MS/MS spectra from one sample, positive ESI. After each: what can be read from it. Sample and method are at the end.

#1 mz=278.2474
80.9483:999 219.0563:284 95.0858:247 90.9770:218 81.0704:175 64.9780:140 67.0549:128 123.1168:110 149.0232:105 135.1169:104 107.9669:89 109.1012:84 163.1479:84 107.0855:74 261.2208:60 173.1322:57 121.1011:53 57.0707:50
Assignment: Best ion formula, uncertain: C18H32NO+. Some main peaks are unassigned, so the spectrum may be mixed. Observed at 4.8 min.

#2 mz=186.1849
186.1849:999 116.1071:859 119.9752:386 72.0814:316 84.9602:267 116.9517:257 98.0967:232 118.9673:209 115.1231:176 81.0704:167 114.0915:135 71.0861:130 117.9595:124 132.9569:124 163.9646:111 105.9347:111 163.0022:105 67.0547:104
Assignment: Composition C11H24NO+; not identified further. Observed at 4.8 min.

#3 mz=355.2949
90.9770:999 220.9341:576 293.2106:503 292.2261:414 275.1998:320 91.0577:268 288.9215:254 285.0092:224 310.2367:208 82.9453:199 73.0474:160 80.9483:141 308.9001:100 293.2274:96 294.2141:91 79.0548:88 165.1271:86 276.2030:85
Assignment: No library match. Formula: undetermined. Observed at 4.8 min.

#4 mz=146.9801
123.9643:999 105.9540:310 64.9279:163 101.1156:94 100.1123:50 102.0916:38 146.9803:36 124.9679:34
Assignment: Reads as inorganic or metal-containing ion. Observed at 4.9 min.

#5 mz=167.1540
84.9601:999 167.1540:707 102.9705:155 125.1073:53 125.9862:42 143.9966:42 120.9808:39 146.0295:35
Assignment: Best ion formula, uncertain: C10H19N2+. The call may need more than this one scan. Some main peaks are unassigned, so the spectrum may be mixed. Observed at 4.9 min.

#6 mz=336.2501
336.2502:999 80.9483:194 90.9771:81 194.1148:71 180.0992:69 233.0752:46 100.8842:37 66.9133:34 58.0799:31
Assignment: Best ion formula, uncertain: C18H35NNaO3+. This scan alone may not settle the call. Observed at 4.9 min.

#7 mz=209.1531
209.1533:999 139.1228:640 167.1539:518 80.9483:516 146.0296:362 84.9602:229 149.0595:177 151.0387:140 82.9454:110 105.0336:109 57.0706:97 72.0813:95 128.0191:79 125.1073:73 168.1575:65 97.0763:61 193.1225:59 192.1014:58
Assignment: Composition C13H21O2+; not identified further. This scan alone may not settle the call. Some main peaks are unassigned, so the spectrum may be mixed. Observed at 4.9 min.

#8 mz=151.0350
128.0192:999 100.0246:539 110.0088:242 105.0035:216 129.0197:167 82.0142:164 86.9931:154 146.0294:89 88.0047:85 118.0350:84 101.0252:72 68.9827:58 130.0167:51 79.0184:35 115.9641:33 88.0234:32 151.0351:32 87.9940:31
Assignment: Probably not a sample metabolite as such: magnesium adduct ion, MgC5H7N2O2+. Observed at 4.9 min.

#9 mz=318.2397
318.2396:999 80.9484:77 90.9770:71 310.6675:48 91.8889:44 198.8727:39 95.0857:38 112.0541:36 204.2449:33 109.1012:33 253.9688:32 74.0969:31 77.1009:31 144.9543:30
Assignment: Best ion formula, uncertain: C18H33NNaO2+. Another ion of the same compound would help confirm this. Observed at 4.9 min.

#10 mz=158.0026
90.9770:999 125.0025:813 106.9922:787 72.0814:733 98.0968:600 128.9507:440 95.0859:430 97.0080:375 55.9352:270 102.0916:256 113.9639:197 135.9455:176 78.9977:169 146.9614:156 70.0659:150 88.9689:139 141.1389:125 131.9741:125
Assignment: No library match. Formula: undetermined. Observed at 5.0 min.

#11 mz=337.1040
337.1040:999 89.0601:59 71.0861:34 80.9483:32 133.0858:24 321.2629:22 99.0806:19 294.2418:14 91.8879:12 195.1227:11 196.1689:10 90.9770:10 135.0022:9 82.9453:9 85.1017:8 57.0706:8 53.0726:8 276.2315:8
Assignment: Best ion formula, uncertain: C18H18NaO5+. This scan alone may not settle the call. Observed at 5.0 min.

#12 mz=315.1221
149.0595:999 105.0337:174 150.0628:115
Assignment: Likely Diethylene glycol dibenzoate, O=C(OCCOCCOC(=O)c1ccccc1)c1ccccc1 (C18H18O5, [M+H]+). Observed at 5.0 min.
Peaks:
105.0337 C7H5O+ benzoyl
149.0595 C9H9O2+
Structure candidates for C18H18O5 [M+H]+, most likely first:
Diethylene glycol dibenzoate, O=C(OCCOCCOC(=O)c1ccccc1)c1ccccc1: 0.84
not listed: 0.16

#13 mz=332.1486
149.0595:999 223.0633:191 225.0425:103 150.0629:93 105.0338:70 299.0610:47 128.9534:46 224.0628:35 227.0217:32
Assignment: Likely Diethylene glycol dibenzoate, O=C(OCCOCCOC(=O)c1ccccc1)c1ccccc1 (C18H18O5, [M+NH4]+). Class: Benzene and substituted derivatives. This scan alone may not settle the call. Observed at 5.0 min.
Peaks:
105.0338 C7H5O+ benzoyl
149.0595 C9H9O2+
Structure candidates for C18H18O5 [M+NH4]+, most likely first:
Diethylene glycol dibenzoate, O=C(OCCOCCOC(=O)c1ccccc1)c1ccccc1: 0.81
not listed: 0.19

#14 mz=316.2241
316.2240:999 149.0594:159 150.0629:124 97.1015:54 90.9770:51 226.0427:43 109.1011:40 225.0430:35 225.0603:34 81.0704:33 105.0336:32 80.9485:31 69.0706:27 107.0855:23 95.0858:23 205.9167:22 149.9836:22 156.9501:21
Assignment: Composition C18H31NNaO2+; not identified further. Another ion of the same compound would help confirm this. Observed at 5.1 min.

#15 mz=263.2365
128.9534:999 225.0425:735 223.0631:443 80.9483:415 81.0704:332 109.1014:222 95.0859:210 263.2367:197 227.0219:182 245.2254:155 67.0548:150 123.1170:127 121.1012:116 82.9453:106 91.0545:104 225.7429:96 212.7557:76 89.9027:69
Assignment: Composition C18H31O+; not identified further. This scan alone may not settle the call. Some main peaks are unassigned, so the spectrum may be mixed. Observed at 5.1 min.

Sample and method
Mass spectrometer: Q Exactive
Study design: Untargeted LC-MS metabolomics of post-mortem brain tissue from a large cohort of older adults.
Run type: blank
Title: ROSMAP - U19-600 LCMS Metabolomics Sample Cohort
